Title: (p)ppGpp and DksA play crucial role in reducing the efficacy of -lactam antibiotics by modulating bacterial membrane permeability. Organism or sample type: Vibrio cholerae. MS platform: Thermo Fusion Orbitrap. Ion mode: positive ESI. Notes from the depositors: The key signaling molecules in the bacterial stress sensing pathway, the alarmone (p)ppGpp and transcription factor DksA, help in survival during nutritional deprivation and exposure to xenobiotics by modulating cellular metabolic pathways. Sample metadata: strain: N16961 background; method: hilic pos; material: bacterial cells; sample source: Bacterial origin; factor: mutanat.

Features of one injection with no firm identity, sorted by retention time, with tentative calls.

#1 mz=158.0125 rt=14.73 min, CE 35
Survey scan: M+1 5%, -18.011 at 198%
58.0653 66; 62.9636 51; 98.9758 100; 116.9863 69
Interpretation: Likely inorganic or metal-containing ion.

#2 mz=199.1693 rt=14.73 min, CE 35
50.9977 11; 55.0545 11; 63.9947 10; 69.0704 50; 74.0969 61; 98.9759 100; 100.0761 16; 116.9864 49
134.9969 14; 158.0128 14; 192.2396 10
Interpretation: Ion formula probably C12H23O2+. Some main peaks are unassigned, so the spectrum may be mixed. The spectrum may be mixed.

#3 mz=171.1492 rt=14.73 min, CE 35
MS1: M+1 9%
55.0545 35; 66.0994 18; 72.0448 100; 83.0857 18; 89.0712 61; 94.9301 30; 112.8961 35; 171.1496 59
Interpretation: [M+H]+ of C9H18N2O; best candidate, uncertain: 3-Cyclohexyl-1,1-dimethylurea, CN(C)C(=O)NC1CCCCC1.
Structure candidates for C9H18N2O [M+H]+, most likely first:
- 3-Cyclohexyl-1,1-dimethylurea, CN(C)C(=O)NC1CCCCC1 0.60
- N,N,4,4,6-pentamethyl-5,6-dihydro-1,3-oxazin-2-amine, CC1CC(C)(C)N=C(N(C)C)O1 0.05
- something else 0.35
Peak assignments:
- 171.1496 = precursor
- 89.0712 = C3H9N2O+ loss of C6H10
- 83.0857 = C6H11+ loss of C3H8N2O
- 72.0448 = C3H6NO+ loss of C6H13N
- 55.0545 = C4H7+

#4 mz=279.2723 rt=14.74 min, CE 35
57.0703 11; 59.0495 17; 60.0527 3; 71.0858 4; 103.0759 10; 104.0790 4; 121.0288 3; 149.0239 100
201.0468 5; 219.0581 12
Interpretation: Ion formula C15H36NO3+; adduct and structure open. What was isolated is the M+1 isotope of that ion. The spectrum may be mixed.

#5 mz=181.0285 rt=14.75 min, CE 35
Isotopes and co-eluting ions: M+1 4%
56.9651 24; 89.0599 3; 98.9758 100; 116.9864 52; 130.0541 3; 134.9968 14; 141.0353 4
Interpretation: Likely inorganic or metal-containing ion.

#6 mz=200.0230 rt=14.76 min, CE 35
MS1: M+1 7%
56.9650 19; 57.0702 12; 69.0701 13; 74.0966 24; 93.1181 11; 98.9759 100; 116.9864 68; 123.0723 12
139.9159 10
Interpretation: Likely inorganic or metal-containing ion.

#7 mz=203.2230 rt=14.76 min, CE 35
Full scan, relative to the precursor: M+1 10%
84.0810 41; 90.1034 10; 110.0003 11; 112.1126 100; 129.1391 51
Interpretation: Likely formula C10H26N4 ([M+H]+, ion C10H27N4+). Some main peaks are unassigned, so the spectrum may be mixed.

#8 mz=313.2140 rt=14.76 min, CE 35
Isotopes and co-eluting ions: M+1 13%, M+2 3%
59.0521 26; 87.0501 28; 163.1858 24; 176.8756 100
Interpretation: Ion formula C16H34KO3+; adduct and structure open. This ion alone may not settle the call. Some main peaks are unassigned, so the spectrum may be mixed.
